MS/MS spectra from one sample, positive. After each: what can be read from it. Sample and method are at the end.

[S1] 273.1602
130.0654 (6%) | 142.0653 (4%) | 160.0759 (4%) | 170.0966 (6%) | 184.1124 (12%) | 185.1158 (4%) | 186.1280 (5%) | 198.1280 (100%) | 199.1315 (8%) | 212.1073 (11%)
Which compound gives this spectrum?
Low-mass fragments fit 170.0966 C12H12N+, 130.0654 C9H8N+. No confident formula. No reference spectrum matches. Elutes at 40.3 min.

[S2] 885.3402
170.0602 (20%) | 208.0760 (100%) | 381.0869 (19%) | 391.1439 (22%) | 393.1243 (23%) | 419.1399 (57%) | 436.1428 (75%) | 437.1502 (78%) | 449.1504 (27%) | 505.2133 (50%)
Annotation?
No confident formula. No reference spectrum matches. Elutes at 40.4 min.

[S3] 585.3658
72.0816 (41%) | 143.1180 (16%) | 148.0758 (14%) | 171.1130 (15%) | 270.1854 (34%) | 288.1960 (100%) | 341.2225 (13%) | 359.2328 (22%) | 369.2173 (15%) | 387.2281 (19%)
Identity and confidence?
Low-mass fragments fit 171.1130 C8H15N2O2+, 143.1180 C7H15N2O+. No confident formula. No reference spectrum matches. Elutes at 40.4 min.

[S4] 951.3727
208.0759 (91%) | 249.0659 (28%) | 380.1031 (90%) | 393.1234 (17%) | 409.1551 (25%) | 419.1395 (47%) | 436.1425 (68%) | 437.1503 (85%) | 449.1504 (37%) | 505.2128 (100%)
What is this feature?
No confident formula. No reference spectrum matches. Elutes at 40.4 min.

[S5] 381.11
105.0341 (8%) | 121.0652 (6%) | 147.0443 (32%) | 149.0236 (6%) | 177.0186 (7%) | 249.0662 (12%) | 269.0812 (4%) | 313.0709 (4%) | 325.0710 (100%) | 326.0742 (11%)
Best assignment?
Low-mass fragments fit 121.0652 C8H9O+. No confident formula. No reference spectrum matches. Elutes at 40.5 min.

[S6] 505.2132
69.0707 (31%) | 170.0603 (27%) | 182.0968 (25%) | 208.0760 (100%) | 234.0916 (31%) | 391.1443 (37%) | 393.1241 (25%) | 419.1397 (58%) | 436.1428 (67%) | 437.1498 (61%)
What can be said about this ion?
No confident formula. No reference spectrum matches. Elutes at 40.5 min.

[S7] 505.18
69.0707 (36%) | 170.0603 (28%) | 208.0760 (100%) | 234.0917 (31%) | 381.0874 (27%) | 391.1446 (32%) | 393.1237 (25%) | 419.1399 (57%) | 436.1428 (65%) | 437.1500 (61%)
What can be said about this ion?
No confident formula. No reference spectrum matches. Elutes at 40.5 min.

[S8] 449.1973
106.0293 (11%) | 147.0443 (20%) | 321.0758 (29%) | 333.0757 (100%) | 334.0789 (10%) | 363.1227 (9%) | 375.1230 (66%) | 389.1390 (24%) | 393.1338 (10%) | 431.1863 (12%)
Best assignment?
No confident formula. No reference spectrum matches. Elutes at 40.5 min.

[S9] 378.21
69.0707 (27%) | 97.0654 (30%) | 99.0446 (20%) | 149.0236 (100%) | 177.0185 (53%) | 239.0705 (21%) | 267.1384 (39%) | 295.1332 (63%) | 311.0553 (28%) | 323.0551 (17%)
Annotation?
Low-mass fragments fit 99.0446 C5H7O2+, 97.0654 C6H9O+. No confident formula. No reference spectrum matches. Elutes at 40.5 min.

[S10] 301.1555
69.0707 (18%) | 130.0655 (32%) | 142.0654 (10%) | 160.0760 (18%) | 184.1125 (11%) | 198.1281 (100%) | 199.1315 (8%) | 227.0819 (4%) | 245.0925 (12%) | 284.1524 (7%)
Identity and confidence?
Low-mass fragments fit 142.0654 C10H8N+, 130.0655 C9H8N+. No confident formula. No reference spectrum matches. Elutes at 40.5 min.

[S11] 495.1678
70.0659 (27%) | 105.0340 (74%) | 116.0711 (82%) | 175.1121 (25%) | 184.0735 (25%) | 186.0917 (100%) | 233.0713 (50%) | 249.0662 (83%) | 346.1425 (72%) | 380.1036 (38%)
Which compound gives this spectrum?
Low-mass fragments fit 116.0711 C5H10NO2+. No confident formula. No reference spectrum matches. Elutes at 40.5 min.

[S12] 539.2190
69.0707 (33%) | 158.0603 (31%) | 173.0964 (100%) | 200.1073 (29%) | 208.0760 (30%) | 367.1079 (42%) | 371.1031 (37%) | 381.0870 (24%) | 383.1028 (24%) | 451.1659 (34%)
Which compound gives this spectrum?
No confident formula. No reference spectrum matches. Elutes at 40.6 min.

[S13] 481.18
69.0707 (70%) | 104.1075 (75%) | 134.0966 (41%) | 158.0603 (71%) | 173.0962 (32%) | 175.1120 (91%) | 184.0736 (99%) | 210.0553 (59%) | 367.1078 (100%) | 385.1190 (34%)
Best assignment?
Likely calcium adduct ion: CaC14H37N2O11S+. Elutes at 40.6 min.

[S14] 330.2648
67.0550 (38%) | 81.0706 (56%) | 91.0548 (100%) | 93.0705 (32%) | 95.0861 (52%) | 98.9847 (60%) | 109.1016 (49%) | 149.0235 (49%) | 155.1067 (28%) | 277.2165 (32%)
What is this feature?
Low-mass fragments fit 155.1067 C9H15O2+, 109.1016 C8H13+, 95.0861 C7H11+, 93.0705 C7H9+, 91.0548 C7H7+. No confident formula. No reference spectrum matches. Elutes at 40.6 min.

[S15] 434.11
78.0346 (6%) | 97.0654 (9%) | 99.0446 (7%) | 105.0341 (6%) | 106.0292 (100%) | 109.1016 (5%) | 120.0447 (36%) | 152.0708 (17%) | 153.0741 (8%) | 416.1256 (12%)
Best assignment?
Low-mass fragments fit 152.0708 C8H10NO2+, 109.1016 C8H13+, 99.0446 C5H7O2+, 97.0654 C6H9O+. No confident formula. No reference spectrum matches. Elutes at 40.6 min.

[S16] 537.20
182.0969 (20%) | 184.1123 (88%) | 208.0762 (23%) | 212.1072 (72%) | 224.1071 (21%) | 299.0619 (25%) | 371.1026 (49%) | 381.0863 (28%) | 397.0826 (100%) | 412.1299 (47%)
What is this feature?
No confident formula. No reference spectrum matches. Elutes at 40.6 min.

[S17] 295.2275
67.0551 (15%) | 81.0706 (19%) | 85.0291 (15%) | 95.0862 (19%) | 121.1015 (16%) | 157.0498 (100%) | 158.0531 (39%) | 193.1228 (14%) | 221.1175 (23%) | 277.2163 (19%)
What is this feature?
Low-mass fragments fit 121.1015 C9H13+, 95.0862 C7H11+. No confident formula. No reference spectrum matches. Elutes at 40.6 min.

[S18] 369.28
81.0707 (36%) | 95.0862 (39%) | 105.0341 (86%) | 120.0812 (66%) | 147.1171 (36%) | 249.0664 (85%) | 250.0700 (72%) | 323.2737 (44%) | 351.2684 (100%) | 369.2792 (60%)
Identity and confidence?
Low-mass fragments fit 147.1171 C11H15+, 120.0812 C8H10N+, 95.0862 C7H11+. No confident formula. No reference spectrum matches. Elutes at 40.6 min.

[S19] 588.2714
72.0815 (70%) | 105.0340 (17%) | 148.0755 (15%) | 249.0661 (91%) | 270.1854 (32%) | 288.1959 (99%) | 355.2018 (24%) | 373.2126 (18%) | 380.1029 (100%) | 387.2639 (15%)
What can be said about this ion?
No confident formula. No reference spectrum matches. Elutes at 40.6 min.

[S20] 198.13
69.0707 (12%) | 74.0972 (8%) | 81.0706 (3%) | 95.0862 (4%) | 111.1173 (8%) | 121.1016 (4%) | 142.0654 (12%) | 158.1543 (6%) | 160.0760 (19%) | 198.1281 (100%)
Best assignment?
Low-mass fragments fit 142.0654 C10H8N+, 121.1016 C9H13+, 111.1173 C8H15+, 95.0862 C7H11+. No confident formula. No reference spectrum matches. Elutes at 40.6 min.

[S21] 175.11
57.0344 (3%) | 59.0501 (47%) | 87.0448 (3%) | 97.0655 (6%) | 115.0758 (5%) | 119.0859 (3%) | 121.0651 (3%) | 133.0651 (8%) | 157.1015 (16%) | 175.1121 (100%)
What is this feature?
Low-mass fragments fit 119.0859 C9H11+, 115.0758 C6H11O2+, 97.0655 C6H9O+. No confident formula. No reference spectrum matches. Elutes at 40.7 min.

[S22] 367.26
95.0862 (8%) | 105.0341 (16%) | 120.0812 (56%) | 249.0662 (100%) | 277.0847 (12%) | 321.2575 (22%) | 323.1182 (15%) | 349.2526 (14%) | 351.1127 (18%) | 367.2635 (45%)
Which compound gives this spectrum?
Low-mass fragments fit 120.0812 C8H10N+, 95.0862 C7H11+. No confident formula. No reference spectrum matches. Elutes at 40.7 min.

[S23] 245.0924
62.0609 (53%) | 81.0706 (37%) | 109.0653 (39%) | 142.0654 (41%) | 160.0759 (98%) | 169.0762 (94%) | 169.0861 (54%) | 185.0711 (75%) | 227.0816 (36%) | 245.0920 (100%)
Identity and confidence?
Low-mass fragments fit 142.0654 C10H8N+, 109.0653 C7H9O+. No confident formula. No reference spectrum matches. Elutes at 40.7 min.

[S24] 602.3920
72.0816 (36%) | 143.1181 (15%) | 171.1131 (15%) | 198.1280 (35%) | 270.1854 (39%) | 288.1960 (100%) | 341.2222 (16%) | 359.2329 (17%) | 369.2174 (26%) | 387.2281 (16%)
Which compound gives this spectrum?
Low-mass fragments fit 171.1131 C8H15N2O2+, 143.1181 C7H15N2O+. No confident formula. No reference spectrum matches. Elutes at 40.7 min.

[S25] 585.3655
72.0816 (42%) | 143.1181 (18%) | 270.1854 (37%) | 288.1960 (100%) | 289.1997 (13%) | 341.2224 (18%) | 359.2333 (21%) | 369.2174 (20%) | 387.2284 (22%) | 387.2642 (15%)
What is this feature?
Low-mass fragments fit 143.1181 C7H15N2O+. No confident formula. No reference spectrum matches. Elutes at 40.7 min.

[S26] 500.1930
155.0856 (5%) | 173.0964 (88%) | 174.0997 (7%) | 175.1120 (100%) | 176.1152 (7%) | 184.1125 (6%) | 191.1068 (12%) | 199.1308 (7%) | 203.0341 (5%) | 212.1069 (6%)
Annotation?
No confident formula. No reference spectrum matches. Elutes at 40.7 min.

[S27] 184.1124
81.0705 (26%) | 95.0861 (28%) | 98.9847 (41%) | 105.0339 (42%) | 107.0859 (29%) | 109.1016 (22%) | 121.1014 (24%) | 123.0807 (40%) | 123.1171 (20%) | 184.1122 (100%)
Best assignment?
No confident formula. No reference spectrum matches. Elutes at 40.7 min.

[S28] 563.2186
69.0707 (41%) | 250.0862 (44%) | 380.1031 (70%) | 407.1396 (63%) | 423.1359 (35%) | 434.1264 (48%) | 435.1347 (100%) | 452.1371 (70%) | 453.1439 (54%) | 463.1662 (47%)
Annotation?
No confident formula. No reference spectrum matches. Elutes at 40.8 min.

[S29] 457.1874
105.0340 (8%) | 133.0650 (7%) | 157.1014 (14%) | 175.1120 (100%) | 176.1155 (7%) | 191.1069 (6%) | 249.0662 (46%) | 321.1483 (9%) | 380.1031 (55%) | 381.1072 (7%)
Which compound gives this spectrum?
Low-mass fragments fit 157.1014 C12H13+. No confident formula. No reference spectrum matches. Elutes at 40.8 min.

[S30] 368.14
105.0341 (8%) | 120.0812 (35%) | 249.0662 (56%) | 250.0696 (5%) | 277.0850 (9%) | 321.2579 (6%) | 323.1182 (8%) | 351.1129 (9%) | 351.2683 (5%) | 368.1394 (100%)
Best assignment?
Low-mass fragments fit 120.0812 C8H10N+. No confident formula. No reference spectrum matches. Elutes at 40.8 min.

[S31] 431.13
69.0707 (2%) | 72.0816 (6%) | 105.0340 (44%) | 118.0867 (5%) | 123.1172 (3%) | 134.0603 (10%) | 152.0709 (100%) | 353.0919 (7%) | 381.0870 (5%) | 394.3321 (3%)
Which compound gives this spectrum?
Low-mass fragments fit 152.0709 C8H10NO2+, 118.0867 C5H12NO2+. No confident formula. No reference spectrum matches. Elutes at 40.8 min.

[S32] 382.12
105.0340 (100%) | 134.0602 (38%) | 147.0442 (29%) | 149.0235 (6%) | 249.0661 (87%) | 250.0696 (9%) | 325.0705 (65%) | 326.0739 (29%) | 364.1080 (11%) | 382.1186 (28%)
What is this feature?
No confident formula. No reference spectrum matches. Elutes at 40.8 min.

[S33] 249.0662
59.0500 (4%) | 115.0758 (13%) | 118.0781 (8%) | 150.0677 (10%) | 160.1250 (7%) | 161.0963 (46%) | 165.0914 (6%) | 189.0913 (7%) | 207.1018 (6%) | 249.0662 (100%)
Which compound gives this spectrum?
No confident formula. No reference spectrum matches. Elutes at 40.8 min.

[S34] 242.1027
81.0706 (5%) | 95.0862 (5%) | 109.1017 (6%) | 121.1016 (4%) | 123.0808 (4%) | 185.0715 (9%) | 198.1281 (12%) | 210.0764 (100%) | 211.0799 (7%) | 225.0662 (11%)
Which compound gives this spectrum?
Low-mass fragments fit 109.1017 C8H13+, 95.0862 C7H11+. No confident formula. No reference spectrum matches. Elutes at 40.8 min.

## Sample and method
Organism or sample type: Aspergillus terreus
MS platform: Q Exactive
Dataset: FAC-MS A terreus
